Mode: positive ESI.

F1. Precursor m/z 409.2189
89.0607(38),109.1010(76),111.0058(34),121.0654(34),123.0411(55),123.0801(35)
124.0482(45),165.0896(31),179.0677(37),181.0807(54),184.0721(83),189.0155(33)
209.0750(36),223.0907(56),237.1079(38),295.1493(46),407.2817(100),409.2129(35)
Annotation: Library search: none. No formula scored well. Fragments with one fitting formula: 121.0654 C8H9O+, 109.1010 C8H13+. RT 511 s.

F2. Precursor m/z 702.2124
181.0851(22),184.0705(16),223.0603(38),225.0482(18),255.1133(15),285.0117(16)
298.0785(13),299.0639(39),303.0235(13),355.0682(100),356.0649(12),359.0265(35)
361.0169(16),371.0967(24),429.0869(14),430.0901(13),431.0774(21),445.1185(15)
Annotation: Reads as siloxane background ion. A better scan would help confirm this. RT 599 s.

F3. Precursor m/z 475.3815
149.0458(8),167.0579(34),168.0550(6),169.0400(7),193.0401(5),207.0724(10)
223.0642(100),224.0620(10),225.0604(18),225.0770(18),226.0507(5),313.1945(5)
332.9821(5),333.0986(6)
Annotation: Reads as siloxane background ion. RT 259 s.

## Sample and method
MS platform: maXis
Study design: Newly discovered amino acid conjugated bile acids produced by the microbiome are characterised.
This injection: material: muricholic acid leucine conjugate standard; run type: standard; dilution: 1 in 50
Title: Novel Conjugate Bile Acids
Repository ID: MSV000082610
